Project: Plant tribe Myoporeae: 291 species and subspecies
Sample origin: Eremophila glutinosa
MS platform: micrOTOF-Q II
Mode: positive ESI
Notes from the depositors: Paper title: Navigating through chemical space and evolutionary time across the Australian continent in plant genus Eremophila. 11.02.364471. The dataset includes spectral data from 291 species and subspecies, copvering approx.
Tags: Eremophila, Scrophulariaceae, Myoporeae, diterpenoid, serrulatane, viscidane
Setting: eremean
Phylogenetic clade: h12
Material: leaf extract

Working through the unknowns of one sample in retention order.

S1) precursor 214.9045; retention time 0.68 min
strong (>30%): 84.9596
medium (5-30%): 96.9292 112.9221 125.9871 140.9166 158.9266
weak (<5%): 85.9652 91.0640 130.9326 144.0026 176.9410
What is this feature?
Likely inorganic or metal-containing ion. Confidence 0.80.

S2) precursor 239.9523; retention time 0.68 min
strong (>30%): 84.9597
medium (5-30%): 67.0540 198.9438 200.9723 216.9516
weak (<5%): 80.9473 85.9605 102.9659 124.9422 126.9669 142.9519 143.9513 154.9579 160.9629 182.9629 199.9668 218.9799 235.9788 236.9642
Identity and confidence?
Likely inorganic or metal-containing ion. Confidence 0.80.

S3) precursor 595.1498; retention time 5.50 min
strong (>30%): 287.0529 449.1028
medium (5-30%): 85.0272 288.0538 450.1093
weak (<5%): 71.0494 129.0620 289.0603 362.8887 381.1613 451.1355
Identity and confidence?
Likely formula C30H26O13 ([M+H]+, ion C30H27O13+). Likely class: Flavonoids. Confidence 0.73.
Annotated peaks: 71.0494 C4H7O+; 85.0272 C4H5O2+; 287.0529 C15H11O6+
Possible structures for C30H26O13 [M+H]+ (probability): Tiliroside, O=C(C=Cc1ccc(O)cc1)OCC1OC(Oc2c(-c3ccc(O)cc3)oc3cc(O)cc(O)c3c2=O)C(O)C(O)C1O (10%); buddlenoid A, O=C(C=Cc1ccc(O)cc1)OCC1OC(Oc2cc(O)c3c(=O)c(O)c(-c4ccc(O)cc4)oc3c2)C(O)C(O)C1O (5%); O=C(C=Cc1ccc(O)cc1)OCC1OC(Oc2cc3c(O)cc(=O)cc-3oc2-c2ccc(O)c(O)c2)C(O)C(O)C1O (4%); 7-O-(4-Hydroxycinnamoyl) astragalin, O=C(C=Cc1ccc(O)cc1)Oc1cc(O)c2c(=O)c(OC3OC(CO)C(O)C(O)C3O)c(-c3ccc(O)cc3)oc2c1 (3%); not listed (78%)

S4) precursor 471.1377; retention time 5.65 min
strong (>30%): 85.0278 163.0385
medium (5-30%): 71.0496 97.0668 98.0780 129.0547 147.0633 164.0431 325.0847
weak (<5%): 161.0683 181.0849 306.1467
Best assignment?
Likely metal adduct ion. Confidence 0.58.

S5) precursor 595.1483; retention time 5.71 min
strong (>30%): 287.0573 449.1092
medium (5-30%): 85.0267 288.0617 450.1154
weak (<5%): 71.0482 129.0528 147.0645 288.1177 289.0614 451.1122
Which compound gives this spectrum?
Likely formula C30H26O13 ([M+H]+, ion C30H27O13+). Likely class: Flavonoids. Confidence 0.73.
Annotated peaks: 85.0267 C4H5O2+; 449.1092 C21H21O11+ loss of C9H6O2
Possible structures for C30H26O13 [M+H]+ (probability): Tiliroside, O=C(C=Cc1ccc(O)cc1)OCC1OC(Oc2c(-c3ccc(O)cc3)oc3cc(O)cc(O)c3c2=O)C(O)C(O)C1O (10%); buddlenoid A, O=C(C=Cc1ccc(O)cc1)OCC1OC(Oc2cc(O)c3c(=O)c(O)c(-c4ccc(O)cc4)oc3c2)C(O)C(O)C1O (5%); O=C(C=Cc1ccc(O)cc1)OCC1OC(Oc2cc3c(O)cc(=O)cc-3oc2-c2ccc(O)c(O)c2)C(O)C(O)C1O (4%); 7-O-(4-Hydroxycinnamoyl) astragalin, O=C(C=Cc1ccc(O)cc1)Oc1cc(O)c2c(=O)c(OC3OC(CO)C(O)C(O)C3O)c(-c3ccc(O)cc3)oc2c1 (3%); not listed (78%)

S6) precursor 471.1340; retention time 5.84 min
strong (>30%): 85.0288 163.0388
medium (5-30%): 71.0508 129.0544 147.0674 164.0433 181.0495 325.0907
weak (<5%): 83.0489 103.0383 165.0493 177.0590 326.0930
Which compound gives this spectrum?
Likely metal adduct ion. Confidence 0.58.

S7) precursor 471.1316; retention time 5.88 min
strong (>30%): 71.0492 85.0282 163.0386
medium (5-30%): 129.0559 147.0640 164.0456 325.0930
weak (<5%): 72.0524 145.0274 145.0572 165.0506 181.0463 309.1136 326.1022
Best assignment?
Likely metal adduct ion. Confidence 0.58.

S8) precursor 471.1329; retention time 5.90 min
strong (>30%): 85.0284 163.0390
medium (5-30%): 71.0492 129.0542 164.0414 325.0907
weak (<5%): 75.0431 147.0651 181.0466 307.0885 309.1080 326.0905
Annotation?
Likely metal adduct ion. Confidence 0.58.

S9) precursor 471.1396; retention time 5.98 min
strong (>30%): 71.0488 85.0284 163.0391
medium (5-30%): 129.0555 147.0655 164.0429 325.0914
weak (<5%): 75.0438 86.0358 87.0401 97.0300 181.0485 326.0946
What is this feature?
Likely metal adduct ion. Confidence 0.58.

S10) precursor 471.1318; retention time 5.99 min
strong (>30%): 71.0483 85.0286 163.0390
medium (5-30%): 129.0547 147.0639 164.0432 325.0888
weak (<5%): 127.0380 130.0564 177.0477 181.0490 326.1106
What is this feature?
Likely metal adduct ion. Confidence 0.58.

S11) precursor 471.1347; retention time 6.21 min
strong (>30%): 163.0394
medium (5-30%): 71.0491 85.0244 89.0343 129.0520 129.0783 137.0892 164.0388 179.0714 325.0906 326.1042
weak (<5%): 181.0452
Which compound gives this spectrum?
Likely metal adduct ion. Confidence 0.58.

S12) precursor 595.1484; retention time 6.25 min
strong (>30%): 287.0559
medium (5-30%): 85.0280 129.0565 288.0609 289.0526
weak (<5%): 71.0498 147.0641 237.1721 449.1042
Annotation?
[M+H]+ of C30H26O13; a weak lead is Tiliroside, O=C(C=Cc1ccc(O)cc1)OCC1OC(Oc2c(-c3ccc(O)cc3)oc3cc(O)cc(O)c3c2=O)C(O)C(O)C1O or something close to it. Likely class: Flavonoids. Confidence 0.66.
Annotated peaks: 85.0280 C4H5O2+; 147.0641 C6H11O4+; 287.0559 C15H11O6+
Possible structures for C30H26O13 [M+H]+ (probability): Tiliroside, O=C(C=Cc1ccc(O)cc1)OCC1OC(Oc2c(-c3ccc(O)cc3)oc3cc(O)cc(O)c3c2=O)C(O)C(O)C1O (38%); not listed (62%)

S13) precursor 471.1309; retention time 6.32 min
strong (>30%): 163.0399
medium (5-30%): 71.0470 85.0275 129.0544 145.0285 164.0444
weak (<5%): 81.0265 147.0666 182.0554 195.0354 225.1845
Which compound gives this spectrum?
Likely metal adduct ion. Confidence 0.58.

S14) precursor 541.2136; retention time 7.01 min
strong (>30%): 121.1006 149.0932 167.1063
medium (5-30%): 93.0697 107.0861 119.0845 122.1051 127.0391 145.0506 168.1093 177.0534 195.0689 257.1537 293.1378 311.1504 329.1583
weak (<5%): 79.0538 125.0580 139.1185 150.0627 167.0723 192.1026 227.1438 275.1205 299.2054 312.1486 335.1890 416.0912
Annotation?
Ion formula probably C22H37O15+. Another ion of the same compound would help confirm this. Confidence 0.64.
Annotated peaks: 79.0538 C6H7+; 93.0697 C7H9+; 107.0861 C8H11+; 119.0845 C9H11+; 121.1006 C9H13+; 127.0391 C6H7O3+; 145.0506 C6H9O4+; 167.1063 C10H15O2+; 177.0534 C10H9O3+; 257.1537 C17H21O2+; 293.1378 C16H21O5+; 311.1504 C16H23O6+; 329.1583 C16H25O7+

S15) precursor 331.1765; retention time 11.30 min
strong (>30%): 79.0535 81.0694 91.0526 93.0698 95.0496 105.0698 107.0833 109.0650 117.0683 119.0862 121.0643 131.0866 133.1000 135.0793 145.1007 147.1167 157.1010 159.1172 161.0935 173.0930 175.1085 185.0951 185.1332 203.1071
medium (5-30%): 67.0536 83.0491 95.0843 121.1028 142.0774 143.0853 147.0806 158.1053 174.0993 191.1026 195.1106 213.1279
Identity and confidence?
Ion formula probably C16H27O7+. The call may need more than this one scan. Confidence 0.53.
Annotated peaks: 67.0536 C5H7+; 79.0535 C6H7+; 81.0694 C6H9+; 83.0491 C5H7O+; 91.0526 C7H7+; 93.0698 C7H9+; 95.0496 C6H7O+; 95.0843 C7H11+; 105.0698 C8H9+; 109.0650 C7H9O+; 117.0683 C9H9+; 119.0862 C9H11+; 121.0643 C8H9O+; 121.1028 C9H13+; 131.0866 C10H11+; 133.1000 C10H13+ loss of C6H14O7; 135.0793 C9H11O+ loss of C7H16O6; 143.0853 C11H11+ loss of C5H16O7; 145.1007 C11H13+ loss of C5H14O7; 147.0806 C10H11O+ loss of C6H16O6; 147.1167 C11H15+ loss of C5H12O7; 157.1010 C12H13+ loss of C4H14O7; 159.1172 C12H15+ loss of C4H12O7; 185.0951 C13H13O+ loss of C3H14O6; 185.1332 C14H17+ loss of C2H10O7; 203.1071 C13H15O2+ loss of C3H12O5; 213.1279 C15H17O+ loss of CH10O6

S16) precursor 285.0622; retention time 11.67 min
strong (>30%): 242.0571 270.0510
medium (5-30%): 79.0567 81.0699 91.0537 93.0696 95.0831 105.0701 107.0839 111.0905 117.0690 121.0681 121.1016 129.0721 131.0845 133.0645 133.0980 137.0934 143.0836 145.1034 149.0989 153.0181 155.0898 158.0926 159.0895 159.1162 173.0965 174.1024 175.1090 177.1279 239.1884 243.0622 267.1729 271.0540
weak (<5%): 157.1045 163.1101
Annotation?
Ion formula probably C16H10N2NaO2+.
